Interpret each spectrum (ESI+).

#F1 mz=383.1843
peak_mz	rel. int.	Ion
167.1067	113	C10H15O2+
214.1036	146
219.1174	177
221.1355	156
237.1183	216
267.1354	235	C18H19O2+ (loss of C5H8O3)
273.1206	118
273.1840	132
279.1362	225	C19H19O2+ (loss of C4H8O3)
281.1592	154
291.1405	311
301.1785	166	C19H25O3+ (loss of C4H2O2)
302.1869	182
309.1479	999	C20H21O3+ (loss of C3H6O2)
Call: Best ion formula, uncertain: C23H27O5+. RT 4.0 min.

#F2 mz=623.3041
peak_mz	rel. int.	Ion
133.0627	222	C7H7N3+•
207.1149	211	C16H15+
209.1342	551
211.1098	345	C15H15O+
223.1121	287
225.1240	348	C14H15N3+•
235.1040	185
237.1247	163	C15H15N3+•
253.1229	999
281.1510	250
297.1514	252
327.1588	681
341.1803	196	C15H25N4O5+
355.1897	344
Call: Best ion formula, uncertain: C33H43N4O8+. This spectrum alone may not be enough to confirm it. RT 4.0 min.

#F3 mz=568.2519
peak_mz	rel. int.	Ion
109.0998	108	C8H13+
124.0389	999	C6H6NO2+
145.0635	360	C10H9O+
145.1021	120
147.0801	117	C10H11O+
165.0898	194	C10H13O2+
225.1624	108	C17H21+
253.1611	99
265.1574	120	C19H21O+
281.1552	104
283.1689	107	C19H23O2+
293.1561	100
311.1625	209	C20H23O3+
434.1954	99	C26H28NO5+ (loss of C5H10O4)
Call: Best ion formula, uncertain: C31H38NO9+. RT 4.0 min.

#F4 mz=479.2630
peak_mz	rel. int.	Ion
189.1269	87	C13H17O+
255.1369	75	C17H19O2+
255.1728	71	C18H23O+
267.1713	93
283.1689	64	C19H23O2+ (loss of C7H16O6)
285.1844	400	C19H25O2+ (loss of C7H14O6)
295.1678	157
303.1906	72
313.1790	684	C20H25O3+ (loss of C6H14O5)
314.1818	101
331.1902	75	C20H27O4+ (loss of C6H12O4)
443.2787	87
461.2540	999	C26H37O7+ (loss of H2O)
462.2568	171
Call: Best ion formula, uncertain: C26H39O8+. RT 4.0 min.

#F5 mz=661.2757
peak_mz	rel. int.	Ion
106.0276	186	C6H4NO+
124.0392	999	C6H6NO2+
161.0978	263
173.0947	246	C12H13O+
175.1124	357
235.1507	175
247.1480	235	C19H19+
249.1637	214	C19H21+
265.1560	314	C19H21O+
277.1581	351	C20H21O+
295.1682	567	C20H23O2+
313.1788	169	C20H25O3+
418.2001	206	C26H28NO4+
478.2199	336	C28H32NO6+ (loss of C8H9NO4)
Call: Best ion formula, uncertain: C36H41N2O10+. RT 4.1 min.

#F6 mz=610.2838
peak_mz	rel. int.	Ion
175.1105	999	C12H15O+
176.1170	55
217.1231	181
263.1442	91
265.1573	216	C19H21O+
281.1481	62
283.1674	114	C19H23O2+
293.1538	415	C20H21O2+
311.1637	365	C20H23O3+
325.1783	87	C21H25O3+
353.1742	357	C22H25O4+
371.1829	126	C22H27O5+
413.1952	239	C24H29O6+ (loss of C6H15NO6)
473.2151	311	C26H33O8+ (loss of C4H11NO4)
Call: C30H44NO12+; most likely C30H40O12 as [M+NH4]+. No structure assigned. RT 4.1 min.

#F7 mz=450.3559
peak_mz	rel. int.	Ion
147.1170	92	C11H15+
161.1309	91
175.1479	105	C13H19+
261.1863	105
267.1705	84
295.1703	203
313.1799	721
314.1840	126
379.3000	237	C27H39O+ (loss of H9NO3)
397.3081	702	C27H41O2+ (loss of 2 H2O + NH3)
398.3168	120	C27H42O2+•
415.3197	999	C27H43O3+ (loss of H2O + NH3)
416.3222	277
433.3264	300
Call: C27H48NO4+; most likely C27H44O4 as [M+NH4]+. No structure assigned. RT 4.2 min.

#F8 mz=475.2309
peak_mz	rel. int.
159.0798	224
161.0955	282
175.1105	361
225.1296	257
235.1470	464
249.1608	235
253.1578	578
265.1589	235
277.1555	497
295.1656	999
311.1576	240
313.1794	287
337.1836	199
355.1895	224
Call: Best ion formula, uncertain: C26H35O8+. A better scan would help confirm this. RT 4.2 min.

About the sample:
Species: Euphorbia myrsinites
Mass spectrometer: Maxis II q-TOF
Preparation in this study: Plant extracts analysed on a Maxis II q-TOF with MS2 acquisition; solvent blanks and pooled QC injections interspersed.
Data set: Various plant parts
